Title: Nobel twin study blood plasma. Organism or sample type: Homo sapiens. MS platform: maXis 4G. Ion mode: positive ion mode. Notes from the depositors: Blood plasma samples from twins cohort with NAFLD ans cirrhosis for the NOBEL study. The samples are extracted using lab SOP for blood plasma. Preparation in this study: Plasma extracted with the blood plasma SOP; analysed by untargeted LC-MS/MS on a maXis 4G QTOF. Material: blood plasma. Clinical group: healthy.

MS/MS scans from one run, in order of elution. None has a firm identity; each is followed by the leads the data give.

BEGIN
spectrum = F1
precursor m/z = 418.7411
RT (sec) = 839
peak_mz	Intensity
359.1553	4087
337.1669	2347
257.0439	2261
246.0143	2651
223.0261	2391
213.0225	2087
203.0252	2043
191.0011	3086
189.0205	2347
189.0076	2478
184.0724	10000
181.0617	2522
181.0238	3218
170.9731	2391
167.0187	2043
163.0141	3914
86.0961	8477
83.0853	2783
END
By mass alone: 86.0961 C5H12N+, 83.0853 C6H11+. Formula: undetermined. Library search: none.

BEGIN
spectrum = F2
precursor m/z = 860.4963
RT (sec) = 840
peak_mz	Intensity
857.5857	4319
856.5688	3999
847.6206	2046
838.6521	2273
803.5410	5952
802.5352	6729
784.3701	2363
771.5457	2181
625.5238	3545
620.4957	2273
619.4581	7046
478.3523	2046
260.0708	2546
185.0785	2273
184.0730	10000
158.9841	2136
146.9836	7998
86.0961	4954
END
By mass alone: 86.0961 C5H12N+. Formula: undetermined. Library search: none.

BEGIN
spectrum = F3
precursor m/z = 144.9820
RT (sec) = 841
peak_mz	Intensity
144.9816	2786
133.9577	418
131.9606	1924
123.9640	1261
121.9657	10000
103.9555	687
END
Likely inorganic or metal-containing ion.

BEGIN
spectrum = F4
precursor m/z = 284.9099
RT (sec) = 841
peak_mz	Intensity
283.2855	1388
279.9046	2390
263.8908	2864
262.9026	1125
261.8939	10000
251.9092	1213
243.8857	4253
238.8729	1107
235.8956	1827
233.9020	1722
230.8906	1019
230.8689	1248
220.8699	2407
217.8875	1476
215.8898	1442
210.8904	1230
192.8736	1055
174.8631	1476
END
Likely inorganic or metal-containing ion.

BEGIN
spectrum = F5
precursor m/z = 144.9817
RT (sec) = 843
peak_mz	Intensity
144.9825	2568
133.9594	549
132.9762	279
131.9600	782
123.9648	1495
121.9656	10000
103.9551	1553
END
Likely inorganic or metal-containing ion.

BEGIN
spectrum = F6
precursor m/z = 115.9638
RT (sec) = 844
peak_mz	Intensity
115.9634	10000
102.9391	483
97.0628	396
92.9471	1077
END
Likely inorganic or metal-containing ion. This scan alone may not settle the call.

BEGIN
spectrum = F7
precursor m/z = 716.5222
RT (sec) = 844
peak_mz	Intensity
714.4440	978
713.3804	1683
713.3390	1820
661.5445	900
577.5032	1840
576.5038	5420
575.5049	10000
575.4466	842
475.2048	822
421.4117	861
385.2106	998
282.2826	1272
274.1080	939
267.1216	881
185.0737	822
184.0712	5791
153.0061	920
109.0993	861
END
Composition C39H75NO8P+; not identified further.

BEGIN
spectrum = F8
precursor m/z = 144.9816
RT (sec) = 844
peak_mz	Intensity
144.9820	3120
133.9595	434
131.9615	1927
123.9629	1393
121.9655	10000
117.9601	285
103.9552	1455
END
Likely inorganic or metal-containing ion.

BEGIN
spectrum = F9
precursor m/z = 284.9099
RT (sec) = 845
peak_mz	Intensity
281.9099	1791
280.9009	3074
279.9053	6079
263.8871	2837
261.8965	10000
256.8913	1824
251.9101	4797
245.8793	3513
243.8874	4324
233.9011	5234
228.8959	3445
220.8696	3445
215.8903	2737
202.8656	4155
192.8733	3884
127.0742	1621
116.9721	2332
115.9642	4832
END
Likely inorganic or metal-containing ion.

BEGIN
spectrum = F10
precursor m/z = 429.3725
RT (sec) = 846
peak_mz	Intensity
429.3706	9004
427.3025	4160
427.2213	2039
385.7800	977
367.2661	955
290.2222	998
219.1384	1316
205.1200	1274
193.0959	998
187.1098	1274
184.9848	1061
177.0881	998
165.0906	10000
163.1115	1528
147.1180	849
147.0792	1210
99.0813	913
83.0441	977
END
Best ion formula, uncertain: C29H49O2+.

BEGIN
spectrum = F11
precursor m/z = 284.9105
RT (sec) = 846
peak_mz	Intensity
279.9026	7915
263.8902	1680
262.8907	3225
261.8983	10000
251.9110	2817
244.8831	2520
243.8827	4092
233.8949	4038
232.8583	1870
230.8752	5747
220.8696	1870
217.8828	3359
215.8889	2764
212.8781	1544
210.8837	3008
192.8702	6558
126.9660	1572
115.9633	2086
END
Likely inorganic or metal-containing ion.

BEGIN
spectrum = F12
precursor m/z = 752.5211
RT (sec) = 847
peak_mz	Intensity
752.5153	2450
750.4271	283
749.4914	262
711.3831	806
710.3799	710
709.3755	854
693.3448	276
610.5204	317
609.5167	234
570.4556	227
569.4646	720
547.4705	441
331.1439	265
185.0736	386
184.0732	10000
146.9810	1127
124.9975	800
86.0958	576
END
Likely the lipid PC 34:5 (C42H74NO8P, [M+H]+).

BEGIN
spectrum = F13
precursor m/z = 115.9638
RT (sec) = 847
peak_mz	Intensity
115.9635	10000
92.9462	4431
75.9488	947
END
Likely inorganic or metal-containing ion. This scan alone may not settle the call.

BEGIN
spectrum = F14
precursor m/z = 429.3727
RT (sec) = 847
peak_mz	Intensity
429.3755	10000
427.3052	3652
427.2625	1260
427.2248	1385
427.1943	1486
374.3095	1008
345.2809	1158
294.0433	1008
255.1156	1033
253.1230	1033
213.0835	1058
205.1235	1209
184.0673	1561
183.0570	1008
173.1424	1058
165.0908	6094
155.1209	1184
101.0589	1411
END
By mass alone: 165.0908 C10H13O2+. Formula: undetermined. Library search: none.

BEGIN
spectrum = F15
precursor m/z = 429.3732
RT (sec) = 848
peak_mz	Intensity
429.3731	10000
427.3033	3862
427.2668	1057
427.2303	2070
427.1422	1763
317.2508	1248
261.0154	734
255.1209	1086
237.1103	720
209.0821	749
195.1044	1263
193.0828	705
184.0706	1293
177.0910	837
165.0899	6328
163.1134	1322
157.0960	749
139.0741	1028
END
Composition C29H49O2+; not identified further. This scan alone may not settle the call.
